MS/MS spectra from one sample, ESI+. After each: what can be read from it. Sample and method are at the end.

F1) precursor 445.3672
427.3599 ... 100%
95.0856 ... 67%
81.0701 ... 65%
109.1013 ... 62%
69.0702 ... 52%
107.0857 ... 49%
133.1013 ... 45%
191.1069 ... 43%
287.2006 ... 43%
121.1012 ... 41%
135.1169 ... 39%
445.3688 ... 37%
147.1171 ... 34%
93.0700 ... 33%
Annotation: C29H49O3+; most likely C29H48O3 as [M+H]+. No structure assigned. tR 289 s.
Fragment ions: 69.0702 = C5H9+ | 81.0701 = C6H9+ | 93.0700 = C7H9+ | 95.0856 = C7H11+ | 107.0857 = C8H11+ | 109.1013 = C8H13+ | 191.1069 = C12H15O2+ | 287.2006 = C19H27O2+ | 445.3688 = C29H49O3+ (precursor)

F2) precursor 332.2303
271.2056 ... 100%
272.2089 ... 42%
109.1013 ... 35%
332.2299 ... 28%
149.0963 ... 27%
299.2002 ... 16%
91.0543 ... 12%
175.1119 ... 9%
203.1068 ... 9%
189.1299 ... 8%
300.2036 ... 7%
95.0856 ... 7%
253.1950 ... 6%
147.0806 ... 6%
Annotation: Low-mass fragments fit 109.1013 C8H13+, 95.0856 C7H11+, 91.0543 C7H7+. No formula scored well. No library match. tR 294 s.

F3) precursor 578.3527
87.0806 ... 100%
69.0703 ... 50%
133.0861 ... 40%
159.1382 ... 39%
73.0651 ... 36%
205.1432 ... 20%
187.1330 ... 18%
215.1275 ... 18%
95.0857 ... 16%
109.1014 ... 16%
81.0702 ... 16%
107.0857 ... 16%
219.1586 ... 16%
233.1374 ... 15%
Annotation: Candidate ion formulas, none certain: C28H52NO11+, score 0.68. If right, neutral C28H48O11, [M+NH4]+. Under C28H52NO11+: assigned ions: 219.1586 C11H23O4+, 215.1275 C11H19O4+, 205.1432 C10H21O4+, 187.1330 C10H19O3+, 159.1382 C9H19O2+, 109.1014 C8H13+, 107.0857 C8H11+, 95.0857 C7H11+, 87.0806 C5H11O+, 81.0702 C6H9+, 73.0651 C4H9O+, 69.0703 C5H9+. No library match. tR 299 s.

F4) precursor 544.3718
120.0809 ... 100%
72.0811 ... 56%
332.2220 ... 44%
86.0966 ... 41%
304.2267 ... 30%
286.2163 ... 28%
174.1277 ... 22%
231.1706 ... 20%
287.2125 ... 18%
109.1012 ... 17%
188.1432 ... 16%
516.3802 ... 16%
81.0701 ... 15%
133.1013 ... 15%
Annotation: Low-mass fragments fit 174.1277 C12H16N+, 120.0809 C8H10N+, 109.1012 C8H13+, 86.0966 C5H12N+, 81.0701 C6H9+, 72.0811 C4H10N+. No formula scored well. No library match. tR 299 s.

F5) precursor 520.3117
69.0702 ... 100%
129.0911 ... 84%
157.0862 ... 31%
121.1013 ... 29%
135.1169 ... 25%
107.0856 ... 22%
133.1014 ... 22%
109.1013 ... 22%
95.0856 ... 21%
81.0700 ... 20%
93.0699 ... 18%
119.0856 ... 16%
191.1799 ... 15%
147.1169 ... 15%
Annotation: Candidate ion formulas, none certain: C25H46NO10+, score 0.82; C26H50NO5S2+, score 0.09. If right, neutral C25H42O10, [M+NH4]+. Under C25H46NO10+: fragments: 191.1799 C14H23+, 157.0862 C8H13O3+, 129.0911 C7H13O2+, 119.0856 C9H11+, 109.1013 C8H13+, 107.0856 C8H11+, 95.0856 C7H11+, 93.0699 C7H9+, 81.0700 C6H9+, 69.0702 C5H9+. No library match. tR 300 s.

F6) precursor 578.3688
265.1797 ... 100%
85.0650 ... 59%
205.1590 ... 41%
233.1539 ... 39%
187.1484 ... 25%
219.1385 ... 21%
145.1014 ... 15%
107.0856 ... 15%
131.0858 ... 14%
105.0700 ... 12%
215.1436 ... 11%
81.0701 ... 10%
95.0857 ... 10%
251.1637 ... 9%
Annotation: Best ion formula, uncertain: C32H52NO8+. tR 305 s.
Fragment ions: 81.0701 = C6H9+ | 85.0650 = C5H9O+ | 95.0857 = C7H11+ | 105.0700 = C8H9+ | 107.0856 = C8H11+ | 187.1484 = C14H19+ | 205.1590 = C14H21O+ | 215.1436 = C15H19O+ | 219.1385 = C14H19O2+ | 233.1539 = C15H21O2+ | 251.1637 = C15H23O3+ | 265.1797 = C16H25O3+

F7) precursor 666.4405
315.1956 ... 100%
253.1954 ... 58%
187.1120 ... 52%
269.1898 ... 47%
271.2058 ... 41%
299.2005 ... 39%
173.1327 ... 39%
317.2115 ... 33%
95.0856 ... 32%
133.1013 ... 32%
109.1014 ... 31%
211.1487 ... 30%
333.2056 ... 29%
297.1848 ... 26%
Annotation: Low-mass fragments fit 109.1014 C8H13+, 95.0856 C7H11+. Candidate ion formulas, none certain: C33H64NO12+, score 0.29. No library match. tR 311 s.

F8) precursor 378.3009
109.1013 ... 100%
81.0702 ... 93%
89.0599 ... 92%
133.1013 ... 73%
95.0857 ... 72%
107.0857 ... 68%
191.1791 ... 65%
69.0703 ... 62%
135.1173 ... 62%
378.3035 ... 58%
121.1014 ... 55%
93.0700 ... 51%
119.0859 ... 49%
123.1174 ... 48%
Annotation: Low-mass fragments fit 119.0859 C9H11+, 109.1013 C8H13+, 107.0857 C8H11+, 95.0857 C7H11+, 93.0700 C7H9+, 89.0599 C4H9O2+, 81.0702 C6H9+, 69.0703 C5H9+. No formula scored well. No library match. tR 312 s.

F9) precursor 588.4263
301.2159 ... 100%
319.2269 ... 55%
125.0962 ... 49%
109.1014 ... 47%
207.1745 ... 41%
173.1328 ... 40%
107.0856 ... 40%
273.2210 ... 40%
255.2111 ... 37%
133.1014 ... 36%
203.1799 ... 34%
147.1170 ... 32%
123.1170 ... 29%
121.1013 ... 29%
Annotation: Best ion formula, uncertain: C35H58NO6+. tR 315 s.
Possible structures for C35H54O6 [M+NH4]+ (probability): COC(=O)C12CCC(C)(C)CC1C1=CCC3C4(COC(C)=O)CCC(OC(C)=O)C(C)(C)C4CCC3(C)C1(C)CC2: 0.21 | C=C(C)C1CCC2(C(=O)OCC(=O)OC)CCC3(C)C(CCC4C5(C)CCC(OC(C)=O)C(C)(C)C5CCC43C)C12: 0.13 | not listed: 0.66
Fragment ions: 107.0856 = C8H11+ | 109.1014 = C8H13+ | 125.0962 = C8H13O+ | 203.1799 = C15H23+ | 207.1745 = C14H23O+ | 255.2111 = C19H27+ | 273.2210 = C19H29O+ | 301.2159 = C20H29O2+ | 319.2269 = C20H31O3+

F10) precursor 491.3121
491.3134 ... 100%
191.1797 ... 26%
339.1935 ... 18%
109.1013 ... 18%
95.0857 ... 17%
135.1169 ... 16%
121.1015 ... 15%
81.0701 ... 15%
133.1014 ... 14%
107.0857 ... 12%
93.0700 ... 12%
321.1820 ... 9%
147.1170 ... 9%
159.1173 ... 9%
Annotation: Candidate ion formulas, none certain: C25H48O7P+, score 0.59. If right, neutral C25H47O7P, [M+H]+. Under C25H48O7P+: fragments: 339.1935 C15H32O6P+, 321.1820 C15H30O5P+, 191.1797 C14H23+, 109.1013 C8H13+, 107.0857 C8H11+, 95.0857 C7H11+, 93.0700 C7H9+, 81.0701 C6H9+. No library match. tR 318 s.

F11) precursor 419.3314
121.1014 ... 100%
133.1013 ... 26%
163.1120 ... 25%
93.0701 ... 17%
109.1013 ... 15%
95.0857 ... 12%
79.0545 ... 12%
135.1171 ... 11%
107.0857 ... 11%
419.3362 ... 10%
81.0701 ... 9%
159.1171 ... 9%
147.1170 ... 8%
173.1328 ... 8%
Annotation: Best ion formula, uncertain: C30H43O+. tR 318 s.
Fragment ions: 79.0545 = C6H7+ | 81.0701 = C6H9+ | 93.0701 = C7H9+ | 95.0857 = C7H11+ | 107.0857 = C8H11+ | 109.1013 = C8H13+ | 163.1120 = C11H15O+ | 419.3362 = C30H43O+ (precursor)

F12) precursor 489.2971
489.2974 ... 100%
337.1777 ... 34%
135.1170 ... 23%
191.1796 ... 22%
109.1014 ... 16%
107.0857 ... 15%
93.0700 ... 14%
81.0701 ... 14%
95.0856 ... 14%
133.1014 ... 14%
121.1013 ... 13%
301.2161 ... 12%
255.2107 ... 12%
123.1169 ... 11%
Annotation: C30H42NaO4+; most likely C30H42O4 as [M+Na]+. No structure assigned. This ion alone may not settle the call. tR 321 s.
Fragment ions: 81.0701 = C6H9+ | 93.0700 = C7H9+ | 95.0856 = C7H11+ | 107.0857 = C8H11+ | 109.1014 = C8H13+ | 191.1796 = C14H23+ | 255.2107 = C19H27+ | 301.2161 = C20H29O2+ | 337.1777 = C20H26NaO3+ | 489.2974 = C30H42NaO4+ (precursor)

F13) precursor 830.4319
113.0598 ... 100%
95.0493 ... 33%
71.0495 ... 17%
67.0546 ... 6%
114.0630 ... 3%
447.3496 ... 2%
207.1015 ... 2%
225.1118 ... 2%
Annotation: Low-mass fragments fit 113.0598 C6H9O2+, 95.0493 C6H7O+, 71.0495 C4H7O+, 67.0546 C5H7+. No formula scored well. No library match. tR 326 s.

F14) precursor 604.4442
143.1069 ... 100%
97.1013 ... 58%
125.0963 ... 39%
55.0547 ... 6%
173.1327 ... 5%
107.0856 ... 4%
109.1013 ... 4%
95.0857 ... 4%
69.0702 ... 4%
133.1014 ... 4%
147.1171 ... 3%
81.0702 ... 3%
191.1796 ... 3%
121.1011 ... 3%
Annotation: Low-mass fragments fit 143.1069 C8H15O2+, 125.0963 C8H13O+, 97.1013 C7H13+, 55.0547 C4H7+. Candidate ion formulas, none certain: C32H62NO9+, score 0.09. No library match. tR 332 s.

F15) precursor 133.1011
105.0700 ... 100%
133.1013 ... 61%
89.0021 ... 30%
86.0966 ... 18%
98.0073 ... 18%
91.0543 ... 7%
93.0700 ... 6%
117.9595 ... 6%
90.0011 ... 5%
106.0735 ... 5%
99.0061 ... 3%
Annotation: Losses from the precursor: C2H4 to 105.0700. Low-mass fragments fit 105.0700 C8H9+, 93.0700 C7H9+, 91.0543 C7H7+. No formula scored well. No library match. tR 338 s.

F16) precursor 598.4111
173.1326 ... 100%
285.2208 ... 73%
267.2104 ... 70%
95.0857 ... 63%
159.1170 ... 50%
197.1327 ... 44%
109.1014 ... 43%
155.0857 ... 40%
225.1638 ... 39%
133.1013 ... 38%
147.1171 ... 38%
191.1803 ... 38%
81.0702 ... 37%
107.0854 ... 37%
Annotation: Low-mass fragments fit 155.0857 C12H11+, 109.1014 C8H13+, 107.0854 C8H11+, 95.0857 C7H11+, 81.0702 C6H9+. No formula scored well. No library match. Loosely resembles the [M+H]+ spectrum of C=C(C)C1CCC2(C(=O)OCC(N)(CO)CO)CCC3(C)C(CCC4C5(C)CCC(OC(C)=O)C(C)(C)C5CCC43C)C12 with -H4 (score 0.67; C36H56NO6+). tR 338 s.

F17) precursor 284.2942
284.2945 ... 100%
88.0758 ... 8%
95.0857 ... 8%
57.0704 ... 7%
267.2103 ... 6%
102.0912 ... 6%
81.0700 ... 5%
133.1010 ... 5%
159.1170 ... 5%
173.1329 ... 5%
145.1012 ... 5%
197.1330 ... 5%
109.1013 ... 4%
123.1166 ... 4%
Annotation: Best ion formula, uncertain: C18H38NO+. tR 344 s.

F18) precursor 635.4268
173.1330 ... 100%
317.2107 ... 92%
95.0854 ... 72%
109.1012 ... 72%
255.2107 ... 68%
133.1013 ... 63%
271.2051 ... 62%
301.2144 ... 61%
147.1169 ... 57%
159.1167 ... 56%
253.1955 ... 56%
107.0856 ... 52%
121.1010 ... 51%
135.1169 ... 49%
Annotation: Best ion formula, uncertain: C40H59O6+. tR 345 s.
Fragment ions: 95.0854 = C7H11+ | 107.0856 = C8H11+ | 109.1012 = C8H13+ | 253.1955 = C19H25+ | 255.2107 = C19H27+ | 271.2051 = C19H27O+ | 317.2107 = C20H29O3+

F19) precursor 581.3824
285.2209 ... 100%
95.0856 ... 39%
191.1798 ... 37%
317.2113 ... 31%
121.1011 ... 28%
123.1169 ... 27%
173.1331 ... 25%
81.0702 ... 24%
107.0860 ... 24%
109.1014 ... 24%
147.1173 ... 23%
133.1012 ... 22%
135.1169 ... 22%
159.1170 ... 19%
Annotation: Candidate ion formulas, none certain: C36H53O6+, score 0.64. Under C36H53O6+: main product ions: 317.2113 C20H29O3+, 285.2209 C20H29O+, 191.1798 C14H23+, 109.1014 C8H13+, 107.0860 C8H11+, 95.0856 C7H11+, 81.0702 C6H9+. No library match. tR 348 s.

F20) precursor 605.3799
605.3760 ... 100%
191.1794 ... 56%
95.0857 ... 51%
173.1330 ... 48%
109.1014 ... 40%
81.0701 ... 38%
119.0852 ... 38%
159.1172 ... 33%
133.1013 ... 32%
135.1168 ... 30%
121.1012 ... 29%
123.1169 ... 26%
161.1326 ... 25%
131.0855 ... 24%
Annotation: Low-mass fragments fit 161.1326 C12H17+, 119.0852 C9H11+, 109.1014 C8H13+, 95.0857 C7H11+, 81.0701 C6H9+. Candidate ion formulas, none certain: C33H53N2O8+, score 0.36; C31H58O9P+, score 0.19. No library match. tR 353 s.

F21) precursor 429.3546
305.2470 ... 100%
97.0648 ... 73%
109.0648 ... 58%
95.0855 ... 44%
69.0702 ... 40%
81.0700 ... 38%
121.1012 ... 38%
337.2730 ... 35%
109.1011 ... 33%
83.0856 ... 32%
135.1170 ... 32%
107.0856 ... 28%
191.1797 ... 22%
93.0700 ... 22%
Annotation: Low-mass fragments fit 109.1011 C8H13+, 109.0648 C7H9O+, 107.0856 C8H11+, 97.0648 C6H9O+, 95.0855 C7H11+, 93.0700 C7H9+, 83.0856 C6H11+, 81.0700 C6H9+, 69.0702 C5H9+. No formula scored well. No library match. tR 354 s.

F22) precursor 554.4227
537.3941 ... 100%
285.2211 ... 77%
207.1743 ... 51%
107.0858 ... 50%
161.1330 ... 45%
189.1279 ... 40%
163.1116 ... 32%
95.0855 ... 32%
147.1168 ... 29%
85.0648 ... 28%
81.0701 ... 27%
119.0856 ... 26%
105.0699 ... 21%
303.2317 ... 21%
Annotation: Candidate ion formulas, none certain: C35H56NO4+, score 0.61. If right, neutral C35H52O4, [M+NH4]+. Under C35H56NO4+: assigned ions: 537.3941 C35H53O4+, 303.2317 C20H31O2+, 285.2211 C20H29O+, 207.1743 C14H23O+, 189.1279 C13H17O+, 163.1116 C11H15O+, 161.1330 C12H17+, 119.0856 C9H11+, 107.0858 C8H11+, 105.0699 C8H9+, 95.0855 C7H11+, 85.0648 C5H9O+, 81.0701 C6H9+. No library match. tR 358 s.

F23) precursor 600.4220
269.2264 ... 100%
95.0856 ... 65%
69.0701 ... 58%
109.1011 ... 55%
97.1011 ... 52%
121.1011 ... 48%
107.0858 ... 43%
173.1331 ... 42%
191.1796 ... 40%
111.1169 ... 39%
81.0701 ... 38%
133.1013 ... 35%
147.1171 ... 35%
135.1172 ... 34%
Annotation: Low-mass fragments fit 111.1169 C8H15+, 109.1011 C8H13+, 107.0858 C8H11+, 97.1011 C7H13+, 95.0856 C7H11+, 81.0701 C6H9+, 69.0701 C5H9+. Candidate ion formulas, none certain: C29H63NO9P+, score 0.08. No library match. tR 360 s.

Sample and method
Source given for the study: environmental samples
Acquired on: Q Exactive
Preparation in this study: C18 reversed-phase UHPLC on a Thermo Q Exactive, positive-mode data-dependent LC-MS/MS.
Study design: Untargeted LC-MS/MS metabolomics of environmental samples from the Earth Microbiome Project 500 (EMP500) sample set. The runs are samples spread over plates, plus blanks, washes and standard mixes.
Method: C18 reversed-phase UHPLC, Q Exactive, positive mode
Study: EMP 500 Metabolomics
Repository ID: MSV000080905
